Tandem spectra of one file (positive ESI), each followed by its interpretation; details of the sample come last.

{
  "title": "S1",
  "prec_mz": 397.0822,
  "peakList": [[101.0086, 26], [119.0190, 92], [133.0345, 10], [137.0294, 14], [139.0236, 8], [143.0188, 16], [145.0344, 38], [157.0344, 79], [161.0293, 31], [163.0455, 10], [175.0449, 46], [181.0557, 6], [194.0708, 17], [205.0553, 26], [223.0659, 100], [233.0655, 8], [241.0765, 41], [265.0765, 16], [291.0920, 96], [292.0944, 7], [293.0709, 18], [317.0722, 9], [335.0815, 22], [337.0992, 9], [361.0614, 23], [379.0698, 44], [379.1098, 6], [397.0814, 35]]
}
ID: Neutral losses: 2 H2O to 361.0614. Collision energy 27.5.

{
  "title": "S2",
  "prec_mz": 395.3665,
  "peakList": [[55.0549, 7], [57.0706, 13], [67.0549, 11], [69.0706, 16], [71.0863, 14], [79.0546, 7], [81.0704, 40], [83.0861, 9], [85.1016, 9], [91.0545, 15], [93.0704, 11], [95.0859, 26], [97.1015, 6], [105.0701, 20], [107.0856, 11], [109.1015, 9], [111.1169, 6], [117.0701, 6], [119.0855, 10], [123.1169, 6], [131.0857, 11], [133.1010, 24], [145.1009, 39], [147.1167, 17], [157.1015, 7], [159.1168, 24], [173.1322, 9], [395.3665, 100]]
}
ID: Likely formula C29H50O2 ([M+H-2H2O]+, ion C29H47+). Collision energy 27.5.
Peak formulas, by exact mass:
55.0549 C4H7+
57.0706 C4H9+
67.0549 C5H7+
69.0706 C5H9+
71.0863 C5H11+
79.0546 C6H7+
81.0704 C6H9+
83.0861 C6H11+
85.1016 C6H13+
91.0545 C7H7+
93.0704 C7H9+
95.0859 C7H11+
97.1015 C7H13+
105.0701 C8H9+
107.0856 C8H11+
109.1015 C8H13+
111.1169 C8H15+
117.0701 C9H9+
119.0855 C9H11+
123.1169 C9H15+
131.0857 C10H11+
133.1010 C10H13+
145.1009 C11H13+
147.1167 C11H15+
157.1015 C12H13+
159.1168 C12H15+
173.1322 C13H17+
395.3665 C29H47+ precursor

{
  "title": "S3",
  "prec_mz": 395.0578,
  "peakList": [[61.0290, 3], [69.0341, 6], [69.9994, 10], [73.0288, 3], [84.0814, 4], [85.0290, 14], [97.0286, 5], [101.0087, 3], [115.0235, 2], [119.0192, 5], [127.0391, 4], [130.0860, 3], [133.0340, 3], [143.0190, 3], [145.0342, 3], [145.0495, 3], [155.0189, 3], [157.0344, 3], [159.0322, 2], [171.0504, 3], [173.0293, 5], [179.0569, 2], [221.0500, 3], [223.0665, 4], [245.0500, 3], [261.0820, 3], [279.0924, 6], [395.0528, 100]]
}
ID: By mass alone: 130.0860 C6H12NO2+, 127.0391 C6H7O3+, 97.0286 C5H5O2+, 85.0290 C4H5O2+, 84.0814 C5H10N+, 73.0288 C3H5O2+, 69.0341 C4H5O+, 61.0290 C2H5O2+. Commonly read as 84.0814 (lysine or pipecolate immonium), though other structures fit. Collision energy 27.5.
